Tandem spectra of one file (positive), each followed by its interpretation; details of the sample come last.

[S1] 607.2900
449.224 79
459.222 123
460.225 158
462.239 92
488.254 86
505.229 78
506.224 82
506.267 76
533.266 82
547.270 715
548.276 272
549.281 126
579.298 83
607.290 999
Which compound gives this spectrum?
Losses from the precursor: C2H4O2 to 547.270. Assigned ions: 547.270 C34H35N4O3+, 488.254 C29H34N3O4+, 460.225 C32H30NO2+. Tentative composition C36H39N4O5+. Observed at 1246 s.

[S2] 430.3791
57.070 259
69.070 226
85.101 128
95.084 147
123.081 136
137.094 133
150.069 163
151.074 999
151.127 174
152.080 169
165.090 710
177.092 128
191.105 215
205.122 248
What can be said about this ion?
Low-mass fragments fit 123.081 C8H11O+, 85.101 C6H13+, 69.070 C5H9+. Ranked ion formulas (unconfirmed): C25H53NO2P+, score 0.14. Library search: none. Observed at 1263 s.

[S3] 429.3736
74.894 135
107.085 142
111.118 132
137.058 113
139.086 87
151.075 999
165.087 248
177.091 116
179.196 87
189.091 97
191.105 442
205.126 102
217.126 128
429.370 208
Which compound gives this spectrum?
Low-mass fragments fit 107.085 C8H11+. Formula: undetermined. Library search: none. Observed at 1255 s.

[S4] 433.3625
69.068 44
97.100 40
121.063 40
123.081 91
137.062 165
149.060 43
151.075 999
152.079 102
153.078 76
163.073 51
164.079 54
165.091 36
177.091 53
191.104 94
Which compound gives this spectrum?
Low-mass fragments fit 123.081 C8H11O+. Ranked ion formulas (unconfirmed): C23H49N2O5+, score 0.32. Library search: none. Observed at 1252 s.

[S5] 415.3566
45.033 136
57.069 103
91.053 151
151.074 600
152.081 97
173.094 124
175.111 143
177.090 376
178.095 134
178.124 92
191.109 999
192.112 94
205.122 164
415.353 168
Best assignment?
Tentative composition C28H47O2+. A better scan would help confirm this. Observed at 1254 s.

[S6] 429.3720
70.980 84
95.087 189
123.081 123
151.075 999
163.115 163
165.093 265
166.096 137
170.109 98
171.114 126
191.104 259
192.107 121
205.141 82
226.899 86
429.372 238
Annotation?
Peaks explained: 151.075 C9H11O2+, 123.081 C8H11O+. Tentative composition C29H49O2+. Observed at 1261 s.

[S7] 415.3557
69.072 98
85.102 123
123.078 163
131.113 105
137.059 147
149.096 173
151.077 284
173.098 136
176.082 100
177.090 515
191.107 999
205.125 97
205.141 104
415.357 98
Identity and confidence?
Tentative composition C28H47O2+. A better scan would help confirm this. Observed at 1254 s.

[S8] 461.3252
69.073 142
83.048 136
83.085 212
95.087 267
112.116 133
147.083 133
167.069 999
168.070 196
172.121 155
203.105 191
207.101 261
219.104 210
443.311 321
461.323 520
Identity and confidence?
Main product ions: 207.101 C12H15O3+, 167.069 C9H11O3+, 83.085 C6H11+, 83.048 C5H7O+. Tentative composition C28H45O5+. Observed at 1254 s.

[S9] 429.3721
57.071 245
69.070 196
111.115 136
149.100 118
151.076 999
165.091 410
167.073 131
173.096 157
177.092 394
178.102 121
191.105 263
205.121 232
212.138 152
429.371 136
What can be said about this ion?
Assigned ions: 165.091 C10H13O2+, 151.076 C9H11O2+. Tentative composition C29H49O2+. Observed at 1261 s.

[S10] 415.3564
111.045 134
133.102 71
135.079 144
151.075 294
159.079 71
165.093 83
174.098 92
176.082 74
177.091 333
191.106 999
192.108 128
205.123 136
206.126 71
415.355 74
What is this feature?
Peaks explained: 191.106 C12H15O2+, 177.091 C11H13O2+, 151.075 C9H11O2+, 135.079 C9H11O+. Tentative composition C28H47O2+. Observed at 1255 s.
Ranked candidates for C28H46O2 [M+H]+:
  9% CC(=CCC1=CC(=O)C(C)=C(C)C1=O)CCCC(C)CCCC(C)CCCC(C)C
  8% CC(C)=CCCC(C)CCCC(C)CCCC1(C)CCc2cc(O)c(C)c(C)c2O1
  83% none of these

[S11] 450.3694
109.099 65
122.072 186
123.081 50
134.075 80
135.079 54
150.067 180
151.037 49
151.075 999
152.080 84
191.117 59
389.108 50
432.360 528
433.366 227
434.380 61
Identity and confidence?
Losses from the precursor: H2O to 432.360. Ranked ion formulas (unconfirmed): C24H53NO4P+, score 0.22. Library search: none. Observed at 1257 s.

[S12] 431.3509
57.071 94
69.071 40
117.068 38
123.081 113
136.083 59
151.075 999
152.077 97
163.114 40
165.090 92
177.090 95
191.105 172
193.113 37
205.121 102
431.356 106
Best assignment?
Tentative composition C28H47O3+. Observed at 1265 s.
Ranked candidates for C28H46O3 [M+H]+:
  13% Cc1c(O)cc2c(c1C)OC(C)(CCCC(C)CCCC(C)CCCC(C)C=O)CC2 (in silico)
  4% Cc1c(O)cc2c(c1C)OC(C)(CCCC(C)CCCC(C)CCC1OC1(C)C)CC2 (in silico)
  83% none of these

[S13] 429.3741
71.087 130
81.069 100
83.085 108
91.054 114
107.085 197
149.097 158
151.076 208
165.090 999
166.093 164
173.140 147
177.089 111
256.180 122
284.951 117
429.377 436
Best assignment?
Low-mass fragments fit 107.085 C8H11+, 91.054 C7H7+, 83.085 C6H11+. Formula: undetermined. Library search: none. Observed at 1241 s.

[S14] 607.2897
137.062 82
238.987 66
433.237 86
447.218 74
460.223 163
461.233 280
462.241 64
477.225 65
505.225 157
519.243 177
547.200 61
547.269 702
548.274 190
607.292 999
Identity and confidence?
Losses from the precursor: C2H4O2 to 547.269, C6H10O4 to 461.233. Assigned ions: 547.269 C34H35N4O3+, 461.233 C30H29N4O+. Tentative composition C36H39N4O5+. Class: Tetrapyrroles and derivatives. Observed at 1248 s.
Ranked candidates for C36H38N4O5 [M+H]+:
  5% C=CC1=C(C)c2cc3nc(c4c5[nH]c(cc6[nH]c(cc1n2)c(C)c6CC)c(C)c5C(=O)OC(=O)C4)C(CCCOC(C)=O)C3C
  5% C=Cc1c(C)c2cc3nc(c4c5[nH]c(cc6nc(cc1[nH]2)C(C)=C6CC)c(C)c5=C(O)C4C(=O)OC)C(CCC(=O)OC)C=3C
  90% none of these

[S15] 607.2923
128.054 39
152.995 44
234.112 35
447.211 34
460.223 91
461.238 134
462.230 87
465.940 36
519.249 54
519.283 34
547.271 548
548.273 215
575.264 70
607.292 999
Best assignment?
Losses from the precursor: C2H4O2 to 547.271. Ion formula C36H39N4O5+; adduct and structure open. A better scan would help confirm this. Observed at 1245 s.

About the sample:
Species: Nepenthes x ventrata
Mass spectrometer: Bruker Daltonics maXis series
Material: leaf blade
Treatment: fed Drosophila melanogaster
Method: concentrated injection, positive mode
Time: 72 h
Extract: polar (methanol buffer)
Data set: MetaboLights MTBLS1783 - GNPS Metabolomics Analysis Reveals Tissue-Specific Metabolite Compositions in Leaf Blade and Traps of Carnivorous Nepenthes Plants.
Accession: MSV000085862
